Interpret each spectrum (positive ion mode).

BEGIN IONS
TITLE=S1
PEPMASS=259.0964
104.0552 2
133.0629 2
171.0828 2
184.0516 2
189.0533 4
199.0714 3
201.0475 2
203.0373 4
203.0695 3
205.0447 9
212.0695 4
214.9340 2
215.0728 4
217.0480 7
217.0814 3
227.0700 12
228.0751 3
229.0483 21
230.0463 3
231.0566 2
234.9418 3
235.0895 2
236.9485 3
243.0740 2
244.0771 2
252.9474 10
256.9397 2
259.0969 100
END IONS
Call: Composition C15H15O4+; not identified further. Eluted at 452 s.

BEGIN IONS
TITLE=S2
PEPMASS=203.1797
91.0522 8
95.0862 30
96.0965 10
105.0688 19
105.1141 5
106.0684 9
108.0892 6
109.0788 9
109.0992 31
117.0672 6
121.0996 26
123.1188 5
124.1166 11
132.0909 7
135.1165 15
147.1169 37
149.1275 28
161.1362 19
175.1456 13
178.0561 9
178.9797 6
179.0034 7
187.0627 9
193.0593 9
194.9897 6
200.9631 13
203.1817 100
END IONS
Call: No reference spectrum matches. No confident formula. Precursor loses C4H8 to 147.1169, C5H8 to 135.1165. Low-mass fragments fit 147.1169 C11H15+, 95.0862 C7H11+. Eluted at 448 s.

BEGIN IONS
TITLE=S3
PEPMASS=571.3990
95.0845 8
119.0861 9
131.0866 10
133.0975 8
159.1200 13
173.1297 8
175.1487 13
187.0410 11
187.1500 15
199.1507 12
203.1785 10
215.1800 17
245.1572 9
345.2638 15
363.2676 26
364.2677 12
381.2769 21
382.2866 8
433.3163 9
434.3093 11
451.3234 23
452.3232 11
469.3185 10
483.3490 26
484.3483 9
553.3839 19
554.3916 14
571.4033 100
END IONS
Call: Ion formula probably C35H55O6+. Confidence 0.62. Eluted at 438 s.
Structure candidates, most likely first: 0.11 O-Tigloylgymnemagenin, CC=C(C)C(=O)OC1C(O)C2(CO)C(O)CC3(C)C(=CCC4C5(C)CCC(O)C(C)(CO)C5CCC43C)C2CC1(C)C as [M+H-H2O]+ | 0.06 COC(=O)C12CCC(C)(C)CC1C1=CCC3C4(C)CC(OC(C)=O)C(OC(C)=O)C(C)(C)C4CCC3(C)C1(C)CC2 as [M+H]+ | 0.83 something else
Peak formulas, by exact mass: m/z 95.0845 C7H11+ | m/z 119.0861 C9H11+ | m/z 131.0866 C10H11+ | m/z 175.1487 C13H19+ | m/z 203.1785 C15H23+ | m/z 215.1800 C16H23+ | m/z 345.2638 C19H37O5+ | m/z 363.2676 C26H35O+ | m/z 381.2769 C26H37O2+ | m/z 451.3234 C30H43O3+ | m/z 483.3490 C31H47O4+ (loss of C4H8O2) | m/z 553.3839 C35H53O5+ (loss of H2O) | m/z 571.4033 precursor

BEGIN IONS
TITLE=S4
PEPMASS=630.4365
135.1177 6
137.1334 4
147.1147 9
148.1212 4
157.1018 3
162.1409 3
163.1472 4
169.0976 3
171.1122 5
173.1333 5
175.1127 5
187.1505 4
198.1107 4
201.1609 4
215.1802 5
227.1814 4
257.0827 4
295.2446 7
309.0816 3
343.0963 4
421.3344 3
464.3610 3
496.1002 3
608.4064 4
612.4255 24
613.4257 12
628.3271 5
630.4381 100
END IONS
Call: Ion formula probably C35H61NNaO7+. This scan alone may not settle the call. Confidence 0.79. Eluted at 440 s.
Peak formulas, by exact mass: m/z 135.1177 C10H15+ | m/z 137.1334 C10H17+ | m/z 157.1018 C12H13+ | m/z 163.1472 C12H19+ | m/z 173.1333 C13H17+ | m/z 175.1127 C12H15O+ | m/z 215.1802 C16H23+ | m/z 421.3344 C26H45O4+ | m/z 612.4255 C35H59NNaO6+ (loss of H2O) | m/z 630.4381 precursor

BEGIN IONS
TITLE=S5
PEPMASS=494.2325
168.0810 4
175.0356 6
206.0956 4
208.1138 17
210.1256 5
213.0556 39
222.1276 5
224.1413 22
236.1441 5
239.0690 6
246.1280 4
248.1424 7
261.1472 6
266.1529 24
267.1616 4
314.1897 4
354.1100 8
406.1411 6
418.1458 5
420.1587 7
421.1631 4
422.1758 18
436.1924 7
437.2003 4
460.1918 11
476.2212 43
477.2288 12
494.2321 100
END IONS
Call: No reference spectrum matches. Formula candidates: C32H32NO4+ (score 0.76, explains 93%); C24H36N3O6S+ (score 0.21, explains 100%). Assuming C32H32NO4+: main product ions: 476.2212 C32H30NO3+, 460.1918 C31H26NO3+, 436.1924 C29H26NO3+, 422.1758 C28H24NO3+, 420.1587 C28H22NO3+, 406.1411 C27H20NO3+, 354.1100 C23H16NO3+, 314.1897 C23H24N+, 266.1529 C18H20NO+, 261.1472 C16H21O3+, 248.1424 C18H18N+, 246.1280 C18H16N+, 239.0690 C15H11O3+, 236.1441 C17H18N+, 224.1413 C16H18N+, 222.1276 C16H16N+, 213.0556 C13H9O3+, 208.1138 C15H14N+, 206.0956 C15H12N+, 168.0810 C12H10N+. Precursor loses H2O to 476.2212. Eluted at 441 s.

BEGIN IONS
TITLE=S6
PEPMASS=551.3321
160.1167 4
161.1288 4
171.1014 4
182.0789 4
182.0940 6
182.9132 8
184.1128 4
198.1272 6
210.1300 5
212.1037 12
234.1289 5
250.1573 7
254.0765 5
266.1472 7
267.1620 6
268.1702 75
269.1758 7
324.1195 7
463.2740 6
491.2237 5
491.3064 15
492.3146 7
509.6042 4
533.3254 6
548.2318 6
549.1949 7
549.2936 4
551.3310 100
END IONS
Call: Composition C32H48NaO6+; not identified further. This scan alone may not settle the call. Eluted at 455 s.

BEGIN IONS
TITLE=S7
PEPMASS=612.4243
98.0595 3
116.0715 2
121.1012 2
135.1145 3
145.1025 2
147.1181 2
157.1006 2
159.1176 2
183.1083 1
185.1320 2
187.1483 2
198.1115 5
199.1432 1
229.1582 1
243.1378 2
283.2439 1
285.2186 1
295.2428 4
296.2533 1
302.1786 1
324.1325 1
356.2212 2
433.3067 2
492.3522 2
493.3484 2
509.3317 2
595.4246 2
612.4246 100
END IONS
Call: Ion formula probably C37H58NO6+. This scan alone may not settle the call. Confidence 0.79. Eluted at 438 s.
Peak formulas, by exact mass: m/z 98.0595 C5H8NO+ | m/z 116.0715 C5H10NO2+ | m/z 121.1012 C9H13+ | m/z 145.1025 C11H13+ | m/z 147.1181 C11H15+ | m/z 157.1006 C12H13+ | m/z 159.1176 C12H15+ | m/z 185.1320 C14H17+ | m/z 187.1483 C14H19+ | m/z 198.1115 C10H16NO3+ | m/z 229.1582 C16H21O+ | m/z 243.1378 C16H19O2+ | m/z 283.2439 C21H31+ | m/z 285.2186 C20H29O+ | m/z 295.2428 C22H31+ | m/z 356.2212 C22H30NO3+ | m/z 433.3067 C30H41O2+ | m/z 612.4246 precursor

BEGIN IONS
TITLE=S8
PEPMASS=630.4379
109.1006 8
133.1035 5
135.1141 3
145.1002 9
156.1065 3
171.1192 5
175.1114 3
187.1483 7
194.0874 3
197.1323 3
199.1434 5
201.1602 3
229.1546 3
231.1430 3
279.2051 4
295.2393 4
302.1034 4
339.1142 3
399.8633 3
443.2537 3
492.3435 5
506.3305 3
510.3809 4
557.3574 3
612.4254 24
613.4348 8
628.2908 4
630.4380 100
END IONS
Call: Ion formula probably C35H61NNaO7+. This scan alone may not settle the call. Confidence 0.80. Eluted at 441 s.
Peak formulas, by exact mass: m/z 109.1006 C8H13+ | m/z 145.1002 C11H13+ | m/z 175.1114 C12H15O+ | m/z 187.1483 C14H19+ | m/z 197.1323 C15H17+ | m/z 229.1546 C14H22NaO+ | m/z 510.3809 C29H52NO6+ | m/z 612.4254 C35H59NNaO6+ (loss of H2O) | m/z 630.4380 precursor

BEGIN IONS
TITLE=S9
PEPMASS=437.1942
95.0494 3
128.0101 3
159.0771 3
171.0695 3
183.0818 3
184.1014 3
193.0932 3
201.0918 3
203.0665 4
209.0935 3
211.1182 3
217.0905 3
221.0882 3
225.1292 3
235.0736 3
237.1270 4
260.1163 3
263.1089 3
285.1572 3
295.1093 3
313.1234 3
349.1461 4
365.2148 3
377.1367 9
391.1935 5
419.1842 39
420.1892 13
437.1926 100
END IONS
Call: C24H30NaO6+; most likely C24H30O6 as [M+Na]+. No structure assigned. Another ion of the same compound would help confirm this. Confidence 0.70. Eluted at 449 s.
Peak formulas, by exact mass: m/z 95.0494 C6H7O+ | m/z 159.0771 C9H12NaO+ | m/z 183.0818 C13H11O+ | m/z 201.0918 C13H13O2+ | m/z 203.0665 C10H12NaO3+ | m/z 209.0935 C13H14NaO+ | m/z 211.1182 C8H19O6+ | m/z 225.1292 C16H17O+ | m/z 263.1089 C18H15O2+ | m/z 295.1093 C22H15O+ | m/z 313.1234 C22H17O2+ | m/z 349.1461 C22H21O4+ (loss of C2H9NaO2) | m/z 377.1367 C21H22NaO5+ (loss of C3H8O) | m/z 419.1842 C24H28NaO5+ (loss of H2O) | m/z 437.1926 precursor

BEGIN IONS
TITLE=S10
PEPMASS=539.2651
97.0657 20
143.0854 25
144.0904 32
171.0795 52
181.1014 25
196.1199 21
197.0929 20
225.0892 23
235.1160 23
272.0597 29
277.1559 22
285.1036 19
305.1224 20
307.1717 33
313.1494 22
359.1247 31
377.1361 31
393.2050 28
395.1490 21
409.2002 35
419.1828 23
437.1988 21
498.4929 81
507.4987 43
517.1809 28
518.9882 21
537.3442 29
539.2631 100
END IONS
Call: Ion formula probably C31H39O8+. This scan alone may not settle the call. Confidence 0.79. Eluted at 450 s.
Peak formulas, by exact mass: m/z 97.0657 C6H9O+ | m/z 143.0854 C11H11+ | m/z 171.0795 C12H11O+ | m/z 181.1014 C14H13+ | m/z 225.0892 C15H13O2+ | m/z 235.1160 C10H19O6+ | m/z 277.1559 C20H21O+ | m/z 305.1224 C13H21O8+ | m/z 307.1717 C21H23O2+ | m/z 377.1361 C23H21O5+ | m/z 393.2050 C25H29O4+ | m/z 395.1490 C23H23O6+ | m/z 409.2002 C25H29O5+ | m/z 419.1828 C26H27O5+ | m/z 437.1988 C26H29O6+ | m/z 539.2631 precursor

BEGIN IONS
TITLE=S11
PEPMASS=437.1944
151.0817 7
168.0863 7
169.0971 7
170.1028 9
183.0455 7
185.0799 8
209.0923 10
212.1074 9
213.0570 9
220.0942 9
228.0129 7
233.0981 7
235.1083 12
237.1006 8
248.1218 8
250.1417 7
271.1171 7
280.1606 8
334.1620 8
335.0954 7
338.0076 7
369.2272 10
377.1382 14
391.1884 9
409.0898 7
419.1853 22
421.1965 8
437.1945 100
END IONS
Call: Ion formula probably C26H29O6+. Another ion of the same compound would help confirm this. Eluted at 451 s.

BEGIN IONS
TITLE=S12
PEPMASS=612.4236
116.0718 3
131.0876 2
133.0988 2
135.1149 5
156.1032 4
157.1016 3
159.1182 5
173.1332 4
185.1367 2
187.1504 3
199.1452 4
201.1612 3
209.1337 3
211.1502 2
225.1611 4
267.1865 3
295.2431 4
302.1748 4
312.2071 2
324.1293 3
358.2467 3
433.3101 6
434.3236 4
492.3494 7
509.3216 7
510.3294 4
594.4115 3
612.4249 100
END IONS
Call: Ion formula probably C37H58NO6+. This scan alone may not settle the call. Confidence 0.80. Eluted at 437 s.
Peak formulas, by exact mass: m/z 116.0718 C5H10NO2+ | m/z 156.1032 C8H14NO2+ | m/z 157.1016 C12H13+ | m/z 173.1332 C13H17+ | m/z 209.1337 C16H17+ | m/z 295.2431 C22H31+ | m/z 302.1748 C18H24NO3+ | m/z 433.3101 C30H41O2+ | m/z 434.3236 C26H44NO4+ | m/z 492.3494 C32H46NO3+ | m/z 509.3216 C32H45O5+ | m/z 594.4115 C37H56NO5+ (loss of H2O) | m/z 612.4249 precursor

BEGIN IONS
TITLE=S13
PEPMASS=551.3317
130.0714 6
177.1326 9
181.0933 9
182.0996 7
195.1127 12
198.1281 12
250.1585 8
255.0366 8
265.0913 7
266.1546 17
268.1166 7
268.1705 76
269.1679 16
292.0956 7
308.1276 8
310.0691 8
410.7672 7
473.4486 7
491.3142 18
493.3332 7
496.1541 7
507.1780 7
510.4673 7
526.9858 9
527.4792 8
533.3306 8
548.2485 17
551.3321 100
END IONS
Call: Composition C32H48NaO6+; not identified further. This scan alone may not settle the call. Eluted at 456 s.

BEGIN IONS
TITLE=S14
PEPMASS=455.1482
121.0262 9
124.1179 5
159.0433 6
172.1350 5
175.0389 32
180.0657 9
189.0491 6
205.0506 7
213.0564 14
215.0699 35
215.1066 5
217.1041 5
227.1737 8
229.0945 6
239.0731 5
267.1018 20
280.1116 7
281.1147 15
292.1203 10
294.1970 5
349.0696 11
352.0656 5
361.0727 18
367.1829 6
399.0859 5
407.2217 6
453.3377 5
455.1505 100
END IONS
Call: Ion formula probably C28H23O6+. Another ion of the same compound would help confirm this. Confidence 0.56. Eluted at 447 s.
Peak formulas, by exact mass: m/z 159.0433 C10H7O2+ | m/z 175.0389 C10H7O3+ | m/z 205.0506 C11H9O4+ | m/z 213.0564 C13H9O3+ | m/z 215.0699 C13H11O3+ | m/z 215.1066 C14H15O2+ | m/z 267.1018 C17H15O3+ | m/z 281.1147 C18H17O3+ | m/z 349.0696 C20H13O6+ | m/z 361.0727 C21H13O6+ (loss of C7H10) | m/z 399.0859 C24H15O6+ (loss of C4H8) | m/z 455.1505 precursor

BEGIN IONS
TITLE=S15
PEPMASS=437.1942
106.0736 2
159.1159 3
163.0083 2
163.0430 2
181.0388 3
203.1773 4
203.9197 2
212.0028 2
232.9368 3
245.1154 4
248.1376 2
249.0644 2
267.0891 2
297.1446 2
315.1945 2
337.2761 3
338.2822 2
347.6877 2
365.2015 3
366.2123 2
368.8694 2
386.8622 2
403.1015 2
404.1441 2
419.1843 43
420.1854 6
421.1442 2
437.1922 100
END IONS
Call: Ion formula probably C24H30NaO6+. Confidence 0.58. Eluted at 448 s.
Peak formulas, by exact mass: m/z 159.1159 C12H15+ | m/z 297.1446 C17H22NaO3+ | m/z 419.1843 C24H28NaO5+ (loss of H2O) | m/z 437.1922 precursor

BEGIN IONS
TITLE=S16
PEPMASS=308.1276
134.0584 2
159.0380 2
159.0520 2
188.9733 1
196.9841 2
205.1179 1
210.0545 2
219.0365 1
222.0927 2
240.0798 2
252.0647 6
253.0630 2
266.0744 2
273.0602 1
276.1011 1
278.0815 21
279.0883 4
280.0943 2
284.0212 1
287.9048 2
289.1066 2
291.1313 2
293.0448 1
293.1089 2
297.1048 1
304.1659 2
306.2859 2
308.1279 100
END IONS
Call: C19H18NO3+; most likely C19H17NO3 as [M+H]+. No structure assigned. Confidence 0.82. Eluted at 440 s.
Peak formulas, by exact mass: m/z 134.0584 C8H8NO+ | m/z 210.0545 C13H8NO2+ (loss of C6H10O) | m/z 222.0927 C15H12NO+ (loss of C4H6O2) | m/z 240.0798 C18H10N+ (loss of CH8O3) | m/z 252.0647 C15H10NO3+ (loss of C4H8) | m/z 276.1011 C18H14NO2+ (loss of CH4O) | m/z 278.0815 C17H12NO3+ (loss of C2H6) | m/z 280.0943 C17H14NO3+ (loss of C2H4) | m/z 308.1279 precursor

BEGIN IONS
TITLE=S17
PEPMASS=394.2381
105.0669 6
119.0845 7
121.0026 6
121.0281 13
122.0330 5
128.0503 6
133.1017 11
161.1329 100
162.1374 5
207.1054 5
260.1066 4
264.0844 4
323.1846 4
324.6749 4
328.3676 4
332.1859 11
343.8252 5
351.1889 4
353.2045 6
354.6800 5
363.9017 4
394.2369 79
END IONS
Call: Ion formula probably C25H32NO3+. Confidence 0.66. Eluted at 442 s.
Peak formulas, by exact mass: m/z 119.0845 C9H11+ | m/z 121.0281 C7H5O2+ | m/z 128.0503 C9H6N+ | m/z 133.1017 C10H13+ | m/z 161.1329 C12H17+ | m/z 394.2369 precursor

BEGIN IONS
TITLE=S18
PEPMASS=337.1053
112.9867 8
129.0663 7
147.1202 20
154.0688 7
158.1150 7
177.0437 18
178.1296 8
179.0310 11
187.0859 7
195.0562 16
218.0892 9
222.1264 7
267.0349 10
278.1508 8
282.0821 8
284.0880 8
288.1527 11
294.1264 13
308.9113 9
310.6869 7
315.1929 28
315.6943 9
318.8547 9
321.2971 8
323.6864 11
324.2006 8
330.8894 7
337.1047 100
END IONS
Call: Ion formula probably C18H18NaO5+. Another ion of the same compound would help confirm this. Much of the strong signal is not assigned to this ion. Eluted at 445 s.

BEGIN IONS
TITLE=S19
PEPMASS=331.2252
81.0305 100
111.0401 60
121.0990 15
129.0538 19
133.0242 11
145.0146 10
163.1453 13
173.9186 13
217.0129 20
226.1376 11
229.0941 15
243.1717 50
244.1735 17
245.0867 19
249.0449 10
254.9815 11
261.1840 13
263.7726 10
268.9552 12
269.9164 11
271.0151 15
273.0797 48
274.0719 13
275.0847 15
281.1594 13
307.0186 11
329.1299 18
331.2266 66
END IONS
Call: Ion formula probably C19H32NaO3+. This scan alone may not settle the call. Eluted at 447 s.

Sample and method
Source: Citrus sinensis
MS platform: maXis 4G
Preparation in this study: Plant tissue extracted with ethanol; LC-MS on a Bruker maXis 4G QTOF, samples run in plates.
Sample metadata: material: Roots; strain: Hamlin
Data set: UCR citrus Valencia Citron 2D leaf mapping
